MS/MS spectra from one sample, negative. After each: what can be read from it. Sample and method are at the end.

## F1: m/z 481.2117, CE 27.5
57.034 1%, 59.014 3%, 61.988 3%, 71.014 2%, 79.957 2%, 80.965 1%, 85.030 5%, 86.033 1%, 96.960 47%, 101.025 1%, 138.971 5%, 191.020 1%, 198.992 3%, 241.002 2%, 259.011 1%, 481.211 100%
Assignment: Low-mass fragments fit 85.030 C4H5O2-, 59.014 C2H3O2-. No confident formula. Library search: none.

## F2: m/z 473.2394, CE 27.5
59.014 100% <C2H3O2->, 96.960 6%, 369.122 7%
Assignment: Tentative composition C23H37O10-. (p = 0.51).

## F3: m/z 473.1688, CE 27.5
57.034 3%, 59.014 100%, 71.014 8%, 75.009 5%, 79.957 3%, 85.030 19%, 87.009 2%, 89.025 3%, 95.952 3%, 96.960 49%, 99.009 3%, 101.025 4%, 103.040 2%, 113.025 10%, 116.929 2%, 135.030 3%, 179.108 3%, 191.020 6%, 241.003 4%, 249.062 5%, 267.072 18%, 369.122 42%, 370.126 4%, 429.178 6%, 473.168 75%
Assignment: Low-mass fragments fit 113.025 C5H5O3-, 85.030 C4H5O2-, 71.014 C3H3O2-, 59.014 C2H3O2-. Candidate ion formulas, none certain: C18H33O12S- 0.15. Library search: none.

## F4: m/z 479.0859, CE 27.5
57.035 19% <C3H5O->, 59.014 10% <C2H3O2->, 71.014 5% <C3H3O2->, 73.029 2%, 79.957 6%, 85.030 7% <C4H5O2->, 93.035 24% <C6H5O->, 95.952 2%, 96.960 100% <HO4S->, 99.045 13% <C5H7O2->, 101.025 8% <C4H5O3->, 113.024 2%, 125.025 3%, 138.971 2%, 155.108 5% <C9H15O2->, 161.046 8% <C6H9O5->, 191.020 2%, 199.098 2%, 241.002 35% <C6H9O8S->, 257.009 12%, 261.004 12%, 317.032 3%, 335.043 2%, 393.088 4%, 461.073 20%, 462.076 2%, 479.087 76% <C18H23O13S- precursor>
Assignment: Ion C18H23O13S-, likely [M-H]- of C18H24O13S; structure open. (p = 0.85).

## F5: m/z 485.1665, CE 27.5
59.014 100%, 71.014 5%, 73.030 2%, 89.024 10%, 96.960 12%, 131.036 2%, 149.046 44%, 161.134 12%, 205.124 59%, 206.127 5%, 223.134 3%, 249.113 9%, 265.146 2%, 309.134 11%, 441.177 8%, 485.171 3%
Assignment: Losses from the precursor: C6H8O6 to 309.134. Candidate ion formulas, none certain: C22H29O12- 0.82; C23H25N4O8- 0.17. Under C22H29O12-: fragments: 441.177 C21H29O10-, 309.134 C16H21O6-, 249.113 C14H17O4-, 205.124 C13H17O2-, 161.134 C12H17-, 149.046 C5H9O5-, 89.024 C3H5O3-, 71.014 C3H3O2-, 59.014 C2H3O2-. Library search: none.

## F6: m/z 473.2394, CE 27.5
57.034 3%, 59.014 100% <C2H3O2->, 61.988 4%, 71.014 4%, 85.030 22% <C4H5O2->, 96.960 9%, 129.020 2%, 147.030 2%, 191.020 10% <C6H7O7->
Assignment: Tentative composition C23H37O10-. (p = 0.51).

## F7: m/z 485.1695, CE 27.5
59.014 2% <C2H3O2->, 79.957 3%, 80.965 1%, 85.030 2%, 95.953 1%, 96.960 57% <HO4S->, 98.956 1%, 101.025 1%, 138.971 2%, 241.002 4% <C6H9O8S->, 411.133 3% <C16H27O10S- loss of C3H6O2>, 485.169 100% <C19H33O12S- precursor>
Assignment: Ion C19H33O12S-, likely [M-H]- of C19H34O12S; structure open. (p = 0.89).

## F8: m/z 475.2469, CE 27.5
59.014 34% <C2H3O2->, 61.988 21%, 78.959 100% <O3P->, 88.866 6%, 90.090 6%, 96.960 12%, 96.970 8% <H2O4P->, 152.996 18% <C3H6O5P->, 171.006 17% <C3H8O6P->, 185.212 7%, 277.217 19% <C18H29O2- loss of C5H11O6P>, 279.233 9% <C18H31O2- loss of C5H9O6P>
Assignment: Tentative composition C23H40O8P-. Likely class: Glycerophospholipids. (p = 0.65).

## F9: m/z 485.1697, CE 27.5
59.014 1%, 71.014 1%, 79.957 2%, 96.960 52% <HO4S->, 138.971 3% <C2H3O5S->, 198.992 2%, 241.003 3% <C6H9O8S->, 485.170 100% <C19H33O12S- precursor>
Assignment: Ion C19H33O12S-, likely [M-H]- of C19H34O12S; structure open. (p = 0.90).

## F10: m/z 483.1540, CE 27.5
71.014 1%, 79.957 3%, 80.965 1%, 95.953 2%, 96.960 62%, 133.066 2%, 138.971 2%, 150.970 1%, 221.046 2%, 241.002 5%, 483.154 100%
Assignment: Candidate ion formulas, none certain: C19H31O12S- 0.13. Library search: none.

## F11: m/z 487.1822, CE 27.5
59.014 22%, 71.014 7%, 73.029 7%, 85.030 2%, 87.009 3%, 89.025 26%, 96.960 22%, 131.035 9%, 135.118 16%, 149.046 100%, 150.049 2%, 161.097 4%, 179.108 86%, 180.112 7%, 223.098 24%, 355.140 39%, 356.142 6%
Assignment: Losses from the precursor: C5H8O4 to 355.140. Low-mass fragments fit 149.046 C5H9O5-, 135.118 C10H15-, 131.035 C5H7O4-, 89.025 C3H5O3-, 73.029 C3H5O2-, 71.014 C3H3O2-, 59.014 C2H3O2-. Commonly read as 89.025 (lactate), though other structures fit. Candidate ion formulas, none certain: C23H27N4O8- 0.28. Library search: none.

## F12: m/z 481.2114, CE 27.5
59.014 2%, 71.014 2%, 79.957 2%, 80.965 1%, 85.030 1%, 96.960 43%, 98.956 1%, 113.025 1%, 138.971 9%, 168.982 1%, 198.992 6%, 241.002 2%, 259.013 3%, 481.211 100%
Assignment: Low-mass fragments fit 59.014 C2H3O2-. Candidate ion formulas, none certain: C21H37O10S- 0.12. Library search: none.

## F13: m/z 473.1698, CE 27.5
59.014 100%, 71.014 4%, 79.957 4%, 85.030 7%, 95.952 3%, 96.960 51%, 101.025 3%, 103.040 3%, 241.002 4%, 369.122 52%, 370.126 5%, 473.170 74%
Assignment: Low-mass fragments fit 85.030 C4H5O2-, 59.014 C2H3O2-. No confident formula. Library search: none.

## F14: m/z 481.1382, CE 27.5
59.014 5% <C2H3O2->, 61.988 2%, 71.014 3%, 75.009 2%, 79.957 6%, 85.030 3%, 89.024 2%, 95.952 6%, 96.960 83% <HO4S->, 109.030 5% <C6H5O2->, 138.971 2%, 139.040 6% <C7H7O3->, 153.020 9% <C7H5O4->, 225.007 3%, 241.002 11% <C6H9O8S->, 241.051 5% <C14H9O4->, 256.074 4%, 271.097 8% <C16H15O4->, 283.013 7% <C8H11O9S- loss of C11H18O3>, 319.117 2%, 345.082 2%, 437.035 5%, 451.128 3%, 481.138 100% <C19H29O12S- precursor>
Assignment: Ion C19H29O12S-, likely [M-H]- of C19H30O12S; structure open. (p = 0.82).

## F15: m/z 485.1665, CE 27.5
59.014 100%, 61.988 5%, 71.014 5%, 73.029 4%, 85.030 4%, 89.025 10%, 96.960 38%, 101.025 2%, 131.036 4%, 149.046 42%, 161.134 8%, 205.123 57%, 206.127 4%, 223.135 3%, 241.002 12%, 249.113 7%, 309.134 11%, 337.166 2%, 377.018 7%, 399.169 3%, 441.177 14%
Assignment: Losses from the precursor: CO2 to 441.177. Low-mass fragments fit 161.134 C12H17-, 149.046 C5H9O5-, 89.025 C3H5O3-, 59.014 C2H3O2-. Candidate ion formulas, none certain: C23H25N4O8- 0.12. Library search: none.

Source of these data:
Species named by the depositors: Pithecellobium dulce
Mass spectrometer: Q Exactive
Project: Reference metabolome of Pithecellobium dulce, several tissues, redundant spectra removed
